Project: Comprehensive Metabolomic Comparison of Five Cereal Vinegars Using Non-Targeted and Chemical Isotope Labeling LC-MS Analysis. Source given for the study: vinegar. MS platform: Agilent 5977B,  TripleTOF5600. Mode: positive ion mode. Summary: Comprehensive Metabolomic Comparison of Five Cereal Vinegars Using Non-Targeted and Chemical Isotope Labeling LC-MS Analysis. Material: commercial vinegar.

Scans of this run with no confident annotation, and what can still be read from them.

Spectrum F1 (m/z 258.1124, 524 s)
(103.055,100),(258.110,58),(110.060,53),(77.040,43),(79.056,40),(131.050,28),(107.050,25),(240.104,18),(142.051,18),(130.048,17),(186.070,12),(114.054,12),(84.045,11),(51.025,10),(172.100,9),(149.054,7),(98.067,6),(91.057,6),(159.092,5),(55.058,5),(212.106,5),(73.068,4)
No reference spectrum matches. No confident formula. By mass alone: 142.051 C6H8NO3+, 107.050 C7H7O+, 103.055 C8H7+, 84.045 C4H6NO+, 77.040 C6H5+.

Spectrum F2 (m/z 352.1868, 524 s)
(253.118,100) C12H17N2O4+ loss of C5H9NO,(166.086,99) C9H12NO2+,(120.081,93) C8H10N+,(72.083,73),(159.111,40),(187.107,31) C8H15N2O3+,(207.112,29) C11H15N2O2+,(235.109,15) C12H15N2O3+,(55.058,14),(60.048,11),(144.081,9) C10H10N+,(149.058,5),(162.093,4) C10H12NO+,(103.056,4),(110.060,4),(87.054,4),(141.104,4),(131.047,3),(111.092,3),(189.104,3),(138.055,3),(114.092,3)
Likely Val-Ser-Phe, CC(C)C(N)C(=O)NC(CO)C(=O)NC(Cc1ccccc1)C(=O)O or a close isomer (C17H25N3O5, [M+H]+). Class: Polypeptides. (p = 0.74).
Chance of each structure for C17H25N3O5 [M+H]+: Val-Ser-Phe, CC(C)C(N)C(=O)NC(CO)C(=O)NC(Cc1ccccc1)C(=O)O (74%); none of these (26%)

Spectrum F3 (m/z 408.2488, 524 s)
(86.098,100),(199.182,94) C11H23N2O+,(227.175,40) C12H23N2O2+,(295.165,19) C15H23N2O4+,(182.083,8) C9H12NO3+,(136.077,7),(69.073,7),(165.057,6),(408.247,3) precursor,(293.108,2),(364.180,2),(123.042,2),(171.189,2),(147.044,2),(265.155,1),(119.049,1),(249.170,1),(91.057,1),(390.179,1)
Composition C21H34N3O5+; not identified further. Class: Polypeptides. (p = 1.00)

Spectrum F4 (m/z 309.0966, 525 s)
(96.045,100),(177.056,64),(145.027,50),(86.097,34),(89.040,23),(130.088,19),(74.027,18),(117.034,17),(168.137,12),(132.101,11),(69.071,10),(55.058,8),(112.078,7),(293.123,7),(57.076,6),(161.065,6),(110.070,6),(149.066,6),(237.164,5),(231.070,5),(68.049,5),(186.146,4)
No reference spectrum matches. No confident formula. Precursor loses C5H8O4 to 177.056. By mass alone: 96.045 C5H6NO+, 86.097 C5H12N+, 69.071 C5H9+.

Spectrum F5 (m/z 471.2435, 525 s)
(247.125,100) C17H15N2+,(72.082,85),(148.059,73),(130.049,48),(471.245,39) precursor,(324.183,34) C17H26NO5+,(246.114,33) C14H16NO3+,(84.042,33),(453.206,31),(229.105,24) C6H17N2O7+,(197.124,24) C5H17N4O4+,(296.191,23) C19H24N2O+•,(86.097,19) C5H12N+,(245.109,18),(213.127,15) C15H17O+,(324.205,15) C17H28N2O4+•,(239.137,15) C7H19N4O5+,(144.104,13),(195.080,12) C14H11O+,(304.198,11),(161.063,11),(70.068,11)
Ion formula probably C21H35N4O8+. This spectrum alone may not be enough to confirm it. (p = 0.60)

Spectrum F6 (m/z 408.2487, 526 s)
(86.098,100) C5H12N+,(199.181,98) C11H23N2O+,(227.176,40) C12H23N2O2+,(295.165,23) C15H23N2O4+,(182.080,9),(69.073,9),(136.075,8) C8H10NO+,(165.056,5) C9H9O3+,(265.164,3),(123.044,3),(110.075,3),(293.148,2),(372.173,2),(192.099,2),(120.079,2),(171.187,1),(178.085,1),(116.070,1),(91.054,1),(265.111,1),(363.156,1)
[M+H]+ of C21H33N3O5; a weak lead is Ile-Ile-Tyr, CCC(C)C(N)C(=O)NC(C(=O)NC(Cc1ccc(O)cc1)C(=O)O)C(C)CC or something close to it. Class: Polypeptides. (p = 0.53).
Chance of each structure for C21H33N3O5 [M+H]+: Ile-Ile-Tyr, CCC(C)C(N)C(=O)NC(C(=O)NC(Cc1ccc(O)cc1)C(=O)O)C(C)CC (11%); Ile-Leu-Tyr, CCC(C)C(N)C(=O)NC(CC(C)C)C(=O)NC(Cc1ccc(O)cc1)C(=O)O (8%); Leu-Leu-Tyr, CC(C)CC(N)C(=O)NC(CC(C)C)C(=O)NC(Cc1ccc(O)cc1)C(=O)O (6%); Leu-Ile-Tyr, CCC(C)C(NC(=O)C(N)CC(C)C)C(=O)NC(Cc1ccc(O)cc1)C(=O)O (6%); none of these (69%)

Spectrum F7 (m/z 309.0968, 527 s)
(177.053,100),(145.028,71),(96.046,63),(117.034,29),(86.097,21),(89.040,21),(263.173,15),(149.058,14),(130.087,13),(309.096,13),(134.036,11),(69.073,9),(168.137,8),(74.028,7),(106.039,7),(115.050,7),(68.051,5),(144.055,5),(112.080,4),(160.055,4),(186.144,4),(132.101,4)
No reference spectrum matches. No confident formula. By mass alone: 115.050 C4H7N2O2+, 86.097 C5H12N+.

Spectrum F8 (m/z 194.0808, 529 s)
(120.082,100) C8H10N+ loss of C2H2O3,(103.055,74) C8H7+ loss of C2H5NO3,(77.040,72),(135.043,31),(91.055,23) C7H7+,(177.135,17),(107.049,16) C7H7O+ loss of C3H5NO2,(79.057,12),(51.027,10),(93.075,9),(148.071,8),(118.062,6),(134.890,6),(105.072,6),(93.060,5),(65.042,4),(67.050,4),(149.103,4),(148.108,4),(132.087,3),(80.050,3),(51.035,1)
Ion formula probably C10H12NO3+. This spectrum alone may not be enough to confirm it. (p = 0.78).
Chance of each structure for C10H11NO3 [M+H]+: N-Formyl-phenylalanine, O=CNC(Cc1ccccc1)C(=O)O (47%); none of these (53%)

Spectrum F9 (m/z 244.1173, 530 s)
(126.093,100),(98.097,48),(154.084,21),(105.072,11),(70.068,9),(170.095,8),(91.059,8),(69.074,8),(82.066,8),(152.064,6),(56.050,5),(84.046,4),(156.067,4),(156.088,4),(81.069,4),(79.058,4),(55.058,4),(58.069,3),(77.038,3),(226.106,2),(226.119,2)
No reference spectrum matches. No confident formula. By mass alone: 98.097 C6H12N+, 82.066 C5H8N+.

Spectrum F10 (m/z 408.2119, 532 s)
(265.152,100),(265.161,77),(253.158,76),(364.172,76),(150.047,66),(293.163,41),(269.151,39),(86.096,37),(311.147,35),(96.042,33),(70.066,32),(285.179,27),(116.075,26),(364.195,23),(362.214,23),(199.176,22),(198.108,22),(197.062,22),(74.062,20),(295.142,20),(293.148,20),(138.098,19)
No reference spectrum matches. No confident formula. By mass alone: 86.096 C5H12N+, 70.066 C4H8N+.

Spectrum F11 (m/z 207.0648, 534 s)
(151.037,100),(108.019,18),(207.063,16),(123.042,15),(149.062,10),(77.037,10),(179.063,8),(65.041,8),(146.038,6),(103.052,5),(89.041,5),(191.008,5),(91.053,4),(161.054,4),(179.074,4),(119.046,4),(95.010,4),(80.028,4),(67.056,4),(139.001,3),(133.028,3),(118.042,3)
Ion formula probably C11H11O4+. This spectrum alone may not be enough to confirm it. Some main peaks are unassigned, so the spectrum may be mixed.

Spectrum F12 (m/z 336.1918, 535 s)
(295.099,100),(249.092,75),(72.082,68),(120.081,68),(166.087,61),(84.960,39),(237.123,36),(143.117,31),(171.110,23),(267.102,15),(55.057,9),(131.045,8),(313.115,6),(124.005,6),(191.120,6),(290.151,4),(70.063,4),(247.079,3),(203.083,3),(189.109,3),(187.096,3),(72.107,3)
Composition C17H26N3O4+; not identified further. Some main peaks are unassigned, so the spectrum may be mixed.

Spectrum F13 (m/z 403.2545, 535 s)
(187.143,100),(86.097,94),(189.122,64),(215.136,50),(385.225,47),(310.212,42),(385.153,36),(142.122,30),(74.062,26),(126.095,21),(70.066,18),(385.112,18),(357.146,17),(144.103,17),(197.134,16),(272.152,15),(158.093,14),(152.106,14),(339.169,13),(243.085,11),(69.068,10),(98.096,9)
Ion formula probably C18H35N4O6+. This scan alone may not settle the call.

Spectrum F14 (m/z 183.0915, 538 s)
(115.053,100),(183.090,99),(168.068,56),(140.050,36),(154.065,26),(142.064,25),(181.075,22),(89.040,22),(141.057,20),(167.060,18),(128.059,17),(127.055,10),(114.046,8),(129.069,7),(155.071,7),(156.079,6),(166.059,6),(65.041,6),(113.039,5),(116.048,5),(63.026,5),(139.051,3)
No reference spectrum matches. No confident formula. By mass alone: 127.055 C10H7+, 113.039 C9H5+, 89.040 C7H5+.

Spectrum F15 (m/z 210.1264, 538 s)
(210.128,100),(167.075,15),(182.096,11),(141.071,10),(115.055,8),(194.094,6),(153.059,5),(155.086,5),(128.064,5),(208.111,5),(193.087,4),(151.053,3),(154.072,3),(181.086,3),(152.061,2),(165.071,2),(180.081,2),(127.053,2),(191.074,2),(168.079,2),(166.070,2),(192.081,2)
Ion formula probably C15H16N+. This spectrum alone may not be enough to confirm it.

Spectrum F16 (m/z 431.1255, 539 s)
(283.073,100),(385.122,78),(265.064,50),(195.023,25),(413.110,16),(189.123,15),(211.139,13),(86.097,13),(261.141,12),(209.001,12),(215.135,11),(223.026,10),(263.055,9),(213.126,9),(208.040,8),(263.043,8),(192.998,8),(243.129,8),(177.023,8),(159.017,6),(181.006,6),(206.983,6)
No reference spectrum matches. Candidate ion formulas, none certain: C21H23N2O6S+ (92% of fragment height). Top candidate: [M+H]+ of C21H22N2O6S. Under C21H23N2O6S+: peaks explained: 385.122 C20H21N2O4S+, 283.073 C15H11N2O4+, 261.141 C18H17N2+, 223.026 C7H11O6S+, 209.001 C8H5N2O3S+, 181.006 C7H5N2O2S+, 177.023 C6H9O4S+, 86.097 C5H12N+. Precursor loses CH2O2 to 385.122.

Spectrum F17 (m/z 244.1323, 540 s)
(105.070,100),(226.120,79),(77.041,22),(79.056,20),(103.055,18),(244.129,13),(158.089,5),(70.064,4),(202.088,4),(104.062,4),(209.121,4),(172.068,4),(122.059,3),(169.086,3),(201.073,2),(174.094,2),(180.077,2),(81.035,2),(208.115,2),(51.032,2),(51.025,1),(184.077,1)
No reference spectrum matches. No confident formula. By mass alone: 105.070 C8H9+, 103.055 C8H7+.

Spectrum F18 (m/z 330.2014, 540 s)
(86.098,100) C5H12N+,(72.082,53),(189.120,34),(114.091,26) C6H12NO+,(171.151,18),(312.112,12),(244.083,9),(199.140,9),(270.121,9),(69.071,8) C5H9+,(55.055,6) C4H7+,(142.086,6) C7H12NO2+,(284.008,5),(256.108,5),(128.069,5),(214.093,5),(166.068,4),(234.114,4),(216.088,4),(213.099,4),(71.073,3),(152.062,3)
Ion formula probably C15H28N3O5+. (p = 0.81)

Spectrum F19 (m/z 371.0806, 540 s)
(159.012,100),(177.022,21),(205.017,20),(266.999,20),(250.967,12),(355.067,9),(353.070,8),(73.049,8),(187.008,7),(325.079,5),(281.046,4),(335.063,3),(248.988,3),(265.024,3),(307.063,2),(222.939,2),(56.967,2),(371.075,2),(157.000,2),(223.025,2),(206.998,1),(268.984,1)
Likely iron adduct ion: FeC18H21NO4+. (p = 0.54)

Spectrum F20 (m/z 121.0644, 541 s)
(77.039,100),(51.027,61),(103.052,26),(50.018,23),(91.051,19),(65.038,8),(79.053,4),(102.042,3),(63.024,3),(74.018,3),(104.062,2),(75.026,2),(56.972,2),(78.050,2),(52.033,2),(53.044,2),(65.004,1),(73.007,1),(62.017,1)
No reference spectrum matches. No confident formula. By mass alone: 77.039 C6H5+, 65.038 C5H5+.

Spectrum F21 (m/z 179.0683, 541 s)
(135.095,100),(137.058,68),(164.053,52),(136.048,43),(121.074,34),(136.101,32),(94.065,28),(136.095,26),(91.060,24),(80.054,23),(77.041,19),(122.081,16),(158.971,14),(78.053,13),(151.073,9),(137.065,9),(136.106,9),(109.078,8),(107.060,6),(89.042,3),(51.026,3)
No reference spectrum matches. No confident formula. Precursor loses C2H2O to 137.058.

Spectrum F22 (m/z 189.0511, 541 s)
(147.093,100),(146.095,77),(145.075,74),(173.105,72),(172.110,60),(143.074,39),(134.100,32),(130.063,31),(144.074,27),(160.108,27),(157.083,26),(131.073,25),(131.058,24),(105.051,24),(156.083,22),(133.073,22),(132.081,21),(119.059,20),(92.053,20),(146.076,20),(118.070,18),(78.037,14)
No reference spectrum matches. No confident formula.
